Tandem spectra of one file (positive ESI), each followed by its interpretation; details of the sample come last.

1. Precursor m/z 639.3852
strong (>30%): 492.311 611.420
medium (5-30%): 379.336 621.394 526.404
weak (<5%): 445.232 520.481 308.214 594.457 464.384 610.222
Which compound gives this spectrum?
Ion formula probably C34H51N6O6+. A better scan would help confirm this. RT = 25 s.
Peaks: m/z 445.232 C24H33N2O6+ | m/z 379.336 C28H43+

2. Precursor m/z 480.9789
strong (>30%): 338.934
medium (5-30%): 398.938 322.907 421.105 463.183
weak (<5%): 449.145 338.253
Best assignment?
Likely inorganic or metal-containing ion. A better scan would help confirm this. RT = 156 s

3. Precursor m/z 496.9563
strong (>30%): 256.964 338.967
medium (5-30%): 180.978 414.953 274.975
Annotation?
Likely inorganic or metal-containing ion. RT = 154 s

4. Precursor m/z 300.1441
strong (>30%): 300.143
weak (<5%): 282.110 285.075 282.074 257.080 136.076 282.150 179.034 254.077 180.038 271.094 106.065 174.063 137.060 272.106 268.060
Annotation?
Low-mass fragments fit 137.060 C8H9O2+, 136.076 C8H10NO+, 106.065 C7H8N+. Commonly read as 136.076 (tyrosine immonium), though other structures fit. Formula: undetermined. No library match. RT = 137 s

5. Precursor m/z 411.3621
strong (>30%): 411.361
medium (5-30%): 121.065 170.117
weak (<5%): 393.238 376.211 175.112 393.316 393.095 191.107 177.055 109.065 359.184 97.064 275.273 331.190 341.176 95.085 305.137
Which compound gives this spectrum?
Low-mass fragments fit 170.117 C9H16NO2+, 121.065 C8H9O+, 109.065 C7H9O+, 97.064 C6H9O+, 95.085 C7H11+. Formula: undetermined. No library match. RT = 136 s

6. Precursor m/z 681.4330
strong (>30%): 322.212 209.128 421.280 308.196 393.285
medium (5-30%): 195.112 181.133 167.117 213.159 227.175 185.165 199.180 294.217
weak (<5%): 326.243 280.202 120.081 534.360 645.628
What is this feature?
Ion formula probably C37H57N6O6+. RT = 61 s.
Peaks: m/z 421.280 C22H37N4O4+ | m/z 393.285 C21H37N4O3+ | m/z 326.243 C17H32N3O3+ | m/z 322.212 C17H28N3O3+ | m/z 308.196 C16H26N3O3+ | m/z 294.217 C16H28N3O2+ | m/z 227.175 C12H23N2O2+ | m/z 213.159 C11H21N2O2+ | m/z 209.128 C11H17N2O2+ | m/z 199.180 C11H23N2O+ | m/z 195.112 C10H15N2O2+ | m/z 185.165 C10H21N2O+ | m/z 181.133 C10H17N2O+ | m/z 167.117 C9H15N2O+

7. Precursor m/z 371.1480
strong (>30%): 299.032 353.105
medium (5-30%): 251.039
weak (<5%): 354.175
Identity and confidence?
The ion is C21H23O6+. A better scan would help confirm this. Some main peaks are unassigned, so the spectrum may be mixed. RT = 146 s

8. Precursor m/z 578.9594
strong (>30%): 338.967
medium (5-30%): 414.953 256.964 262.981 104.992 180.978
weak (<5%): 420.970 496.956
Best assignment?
Likely inorganic or metal-containing ion. RT = 156 s

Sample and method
Source given for the study: soil microbial community
Mass spectrometer: LTQ Orbitrap Velos Pro
Sample: method: LC-MS/MS positive mode, reversed-phase lipidomics; time: 180 min after wet-up; material: arid grassland soil; treatment: rewetting with water to 19% gravimetric water
Dataset: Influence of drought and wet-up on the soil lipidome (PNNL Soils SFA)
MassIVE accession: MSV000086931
